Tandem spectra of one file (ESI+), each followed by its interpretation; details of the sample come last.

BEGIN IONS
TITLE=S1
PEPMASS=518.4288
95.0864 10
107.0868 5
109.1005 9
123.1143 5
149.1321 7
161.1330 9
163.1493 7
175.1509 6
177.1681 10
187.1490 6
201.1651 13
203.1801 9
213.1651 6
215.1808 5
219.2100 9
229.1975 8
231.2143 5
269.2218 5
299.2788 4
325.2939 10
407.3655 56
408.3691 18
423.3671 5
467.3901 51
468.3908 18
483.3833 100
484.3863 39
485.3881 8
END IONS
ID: Low-mass fragments fit 163.1493 C12H19+, 107.0868 C8H11+, 95.0864 C7H11+. Formula candidates: C31H56N3O3+ (score 0.10, explains 92%). Observed at 13.9 min.

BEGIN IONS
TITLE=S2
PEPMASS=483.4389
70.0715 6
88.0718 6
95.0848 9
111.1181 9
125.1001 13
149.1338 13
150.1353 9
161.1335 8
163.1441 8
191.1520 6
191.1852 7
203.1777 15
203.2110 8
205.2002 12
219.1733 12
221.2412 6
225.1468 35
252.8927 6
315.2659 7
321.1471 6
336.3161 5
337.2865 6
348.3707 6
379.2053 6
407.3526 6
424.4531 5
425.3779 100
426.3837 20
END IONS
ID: Low-mass fragments fit 149.1338 C11H17+, 111.1181 C8H15+. Observed at 17.5 min.

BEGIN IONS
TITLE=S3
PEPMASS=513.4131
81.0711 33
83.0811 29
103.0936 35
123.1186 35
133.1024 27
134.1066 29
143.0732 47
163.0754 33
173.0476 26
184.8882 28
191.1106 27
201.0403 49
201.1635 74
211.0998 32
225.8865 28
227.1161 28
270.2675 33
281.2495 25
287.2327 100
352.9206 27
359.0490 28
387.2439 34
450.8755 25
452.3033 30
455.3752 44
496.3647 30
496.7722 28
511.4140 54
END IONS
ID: Low-mass fragments fit 81.0711 C6H9+. Observed at 13.4 min.

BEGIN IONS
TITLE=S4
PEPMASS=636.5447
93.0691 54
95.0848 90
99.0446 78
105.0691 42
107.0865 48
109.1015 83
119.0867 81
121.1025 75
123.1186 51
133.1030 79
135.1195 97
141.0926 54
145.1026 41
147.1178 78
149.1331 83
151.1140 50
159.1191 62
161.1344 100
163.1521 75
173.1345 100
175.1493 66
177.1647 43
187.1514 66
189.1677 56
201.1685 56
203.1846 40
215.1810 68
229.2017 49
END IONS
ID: Low-mass fragments fit 149.1331 C11H17+, 141.0926 C8H13O2+, 121.1025 C9H13+, 109.1015 C8H13+, 107.0865 C8H11+. Observed at 15.9 min.

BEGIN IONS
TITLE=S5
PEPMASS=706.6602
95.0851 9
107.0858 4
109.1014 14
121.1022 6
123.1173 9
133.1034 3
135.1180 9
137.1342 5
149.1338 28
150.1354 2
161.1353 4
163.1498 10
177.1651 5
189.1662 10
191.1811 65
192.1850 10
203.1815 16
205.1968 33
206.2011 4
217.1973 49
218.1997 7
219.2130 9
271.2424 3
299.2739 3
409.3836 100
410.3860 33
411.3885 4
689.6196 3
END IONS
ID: Low-mass fragments fit 149.1338 C11H17+, 135.1180 C10H15+, 123.1173 C9H15+, 121.1022 C9H13+. Observed at 17.2 min.

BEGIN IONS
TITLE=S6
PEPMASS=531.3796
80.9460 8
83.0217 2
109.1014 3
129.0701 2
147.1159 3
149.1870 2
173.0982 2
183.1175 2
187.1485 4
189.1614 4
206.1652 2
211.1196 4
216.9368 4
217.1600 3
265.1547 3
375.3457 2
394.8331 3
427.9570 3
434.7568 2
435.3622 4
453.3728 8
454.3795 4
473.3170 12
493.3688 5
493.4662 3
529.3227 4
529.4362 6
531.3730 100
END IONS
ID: Low-mass fragments fit 129.0701 C10H9+. Observed at 13.2 min.

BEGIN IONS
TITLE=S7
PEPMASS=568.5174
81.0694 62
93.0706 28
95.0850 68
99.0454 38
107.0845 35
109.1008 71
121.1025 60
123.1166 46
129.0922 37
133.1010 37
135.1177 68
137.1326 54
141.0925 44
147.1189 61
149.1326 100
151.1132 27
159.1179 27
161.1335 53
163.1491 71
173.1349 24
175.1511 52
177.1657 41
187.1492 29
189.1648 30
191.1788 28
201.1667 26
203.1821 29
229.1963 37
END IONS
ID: Low-mass fragments fit 163.1491 C12H19+, 151.1132 C10H15O+, 141.0925 C8H13O2+, 135.1177 C10H15+, 121.1025 C9H13+, 93.0706 C7H9+. Observed at 18.0 min.

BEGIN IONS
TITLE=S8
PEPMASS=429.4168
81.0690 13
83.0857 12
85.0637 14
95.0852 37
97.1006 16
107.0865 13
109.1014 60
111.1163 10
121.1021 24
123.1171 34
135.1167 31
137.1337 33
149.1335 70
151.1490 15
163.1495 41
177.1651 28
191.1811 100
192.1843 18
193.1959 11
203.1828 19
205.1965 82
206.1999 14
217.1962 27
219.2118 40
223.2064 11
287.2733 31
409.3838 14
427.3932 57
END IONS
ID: Low-mass fragments fit 163.1495 C12H19+, 151.1490 C11H19+, 149.1335 C11H17+, 137.1337 C10H17+, 123.1171 C9H15+, 121.1021 C9H13+, 111.1163 C8H15+, 107.0865 C8H11+, 97.1006 C7H13+, 83.0857 C6H11+. Formula candidates: C29H53N2+ (score 0.08, explains 83%). Observed at 16.5 min.

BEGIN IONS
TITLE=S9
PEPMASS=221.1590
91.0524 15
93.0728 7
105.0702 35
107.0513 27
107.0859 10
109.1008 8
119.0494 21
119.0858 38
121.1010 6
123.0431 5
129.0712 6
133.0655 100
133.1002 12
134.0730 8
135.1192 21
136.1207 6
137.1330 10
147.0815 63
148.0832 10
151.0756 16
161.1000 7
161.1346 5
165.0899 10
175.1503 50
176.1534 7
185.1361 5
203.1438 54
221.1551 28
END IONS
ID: No confident match or formula. Observed at 17.0 min.

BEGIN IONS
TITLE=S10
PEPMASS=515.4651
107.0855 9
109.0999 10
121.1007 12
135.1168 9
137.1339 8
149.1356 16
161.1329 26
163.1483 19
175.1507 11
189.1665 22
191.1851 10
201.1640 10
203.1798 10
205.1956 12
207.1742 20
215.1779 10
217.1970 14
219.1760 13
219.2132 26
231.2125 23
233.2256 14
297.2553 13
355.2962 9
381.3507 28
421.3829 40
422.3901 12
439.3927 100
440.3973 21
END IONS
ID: Low-mass fragments fit 163.1483 C12H19+, 137.1339 C10H17+. Observed at 14.2 min.

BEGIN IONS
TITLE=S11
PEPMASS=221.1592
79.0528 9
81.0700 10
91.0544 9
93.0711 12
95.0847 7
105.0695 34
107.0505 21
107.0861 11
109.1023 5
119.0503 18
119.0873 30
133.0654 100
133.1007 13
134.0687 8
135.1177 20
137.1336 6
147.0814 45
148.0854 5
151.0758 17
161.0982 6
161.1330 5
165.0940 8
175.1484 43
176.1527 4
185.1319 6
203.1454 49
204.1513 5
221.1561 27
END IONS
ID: Unknown. Observed at 15.9 min.

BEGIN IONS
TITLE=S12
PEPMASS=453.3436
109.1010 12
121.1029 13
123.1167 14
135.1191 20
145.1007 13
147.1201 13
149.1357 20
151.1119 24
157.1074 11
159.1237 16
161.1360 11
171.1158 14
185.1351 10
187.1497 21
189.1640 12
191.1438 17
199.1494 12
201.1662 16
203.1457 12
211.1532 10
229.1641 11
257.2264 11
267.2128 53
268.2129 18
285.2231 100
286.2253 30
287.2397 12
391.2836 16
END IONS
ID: Ion formula probably C24H45N4O4+. The call may need more than this one scan. Observed at 13.2 min.

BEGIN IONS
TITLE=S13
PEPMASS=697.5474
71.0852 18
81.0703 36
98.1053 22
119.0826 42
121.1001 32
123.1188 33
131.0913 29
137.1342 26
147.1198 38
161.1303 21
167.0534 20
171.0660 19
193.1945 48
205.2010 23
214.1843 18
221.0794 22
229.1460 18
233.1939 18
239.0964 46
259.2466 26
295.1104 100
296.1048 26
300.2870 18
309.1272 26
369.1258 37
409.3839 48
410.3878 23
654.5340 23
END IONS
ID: Low-mass fragments fit 81.0703 C6H9+, 71.0852 C5H11+. Observed at 17.4 min.

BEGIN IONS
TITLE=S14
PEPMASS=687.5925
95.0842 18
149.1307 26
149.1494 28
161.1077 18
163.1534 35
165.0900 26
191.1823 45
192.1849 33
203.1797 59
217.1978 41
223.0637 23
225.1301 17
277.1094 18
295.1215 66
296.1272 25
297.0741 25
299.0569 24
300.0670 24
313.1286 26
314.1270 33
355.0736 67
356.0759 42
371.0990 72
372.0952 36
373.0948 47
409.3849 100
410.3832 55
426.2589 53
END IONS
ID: Low-mass fragments fit 163.1534 C6H19N4O+. Observed at 16.9 min.

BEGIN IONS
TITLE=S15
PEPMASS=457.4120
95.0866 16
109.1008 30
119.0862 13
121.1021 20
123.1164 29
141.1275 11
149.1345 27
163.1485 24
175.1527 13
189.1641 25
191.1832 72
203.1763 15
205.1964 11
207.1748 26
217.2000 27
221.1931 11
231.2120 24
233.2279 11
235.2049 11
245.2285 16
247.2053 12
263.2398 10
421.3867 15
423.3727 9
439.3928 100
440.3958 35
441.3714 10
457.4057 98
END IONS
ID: Mass differences fit 2 H2O to 421.3867. Low-mass fragments fit 163.1485 C12H19+, 121.1021 C9H13+, 95.0866 C7H11+. Observed at 14.2 min.

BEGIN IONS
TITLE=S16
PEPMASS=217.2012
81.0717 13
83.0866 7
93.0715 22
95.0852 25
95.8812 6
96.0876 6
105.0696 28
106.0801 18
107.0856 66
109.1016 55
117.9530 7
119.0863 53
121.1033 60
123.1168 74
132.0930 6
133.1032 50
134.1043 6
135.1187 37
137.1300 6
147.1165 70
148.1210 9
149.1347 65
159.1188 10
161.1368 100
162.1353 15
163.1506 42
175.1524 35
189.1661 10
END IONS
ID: Possibly a dimer of the ion at 109.1016. Mass differences fit C3H6 to 175.1524, C4H8 to 161.1368. Observed at 17.2 min.

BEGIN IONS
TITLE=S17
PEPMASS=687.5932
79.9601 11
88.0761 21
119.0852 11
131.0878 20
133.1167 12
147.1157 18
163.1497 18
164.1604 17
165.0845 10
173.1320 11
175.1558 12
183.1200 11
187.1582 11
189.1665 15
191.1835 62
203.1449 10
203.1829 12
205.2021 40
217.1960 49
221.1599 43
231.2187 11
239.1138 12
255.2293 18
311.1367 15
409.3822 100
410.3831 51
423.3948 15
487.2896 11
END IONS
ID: Low-mass fragments fit 163.1497 C12H19+, 88.0761 C4H10NO+. Observed at 15.9 min.

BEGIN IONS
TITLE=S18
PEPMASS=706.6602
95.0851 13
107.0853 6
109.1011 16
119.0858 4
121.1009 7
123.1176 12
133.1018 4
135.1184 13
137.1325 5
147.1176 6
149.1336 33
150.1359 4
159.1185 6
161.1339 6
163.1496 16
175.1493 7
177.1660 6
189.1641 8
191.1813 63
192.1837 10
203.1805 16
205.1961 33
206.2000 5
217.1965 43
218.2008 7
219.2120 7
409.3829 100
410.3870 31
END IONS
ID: Low-mass fragments fit 163.1496 C12H19+, 149.1336 C11H17+, 135.1184 C10H15+, 123.1176 C9H15+. Observed at 17.9 min.

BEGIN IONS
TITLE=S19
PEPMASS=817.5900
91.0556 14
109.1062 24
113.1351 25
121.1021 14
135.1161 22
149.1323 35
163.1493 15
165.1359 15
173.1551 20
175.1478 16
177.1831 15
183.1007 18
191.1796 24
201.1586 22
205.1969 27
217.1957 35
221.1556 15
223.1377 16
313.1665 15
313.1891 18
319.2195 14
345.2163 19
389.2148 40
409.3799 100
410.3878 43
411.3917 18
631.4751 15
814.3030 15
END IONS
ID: Low-mass fragments fit 173.1551 C10H21O2+, 163.1493 C12H19+, 121.1021 C9H13+. Observed at 17.6 min.

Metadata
Organism: Euphorbia myrsinites
Acquired on: Maxis II q-TOF
Study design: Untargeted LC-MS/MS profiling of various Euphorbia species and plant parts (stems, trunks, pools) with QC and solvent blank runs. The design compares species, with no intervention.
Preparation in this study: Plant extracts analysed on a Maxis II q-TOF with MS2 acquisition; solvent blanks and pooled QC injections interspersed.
Run details: material: stem
Title: Various plant parts
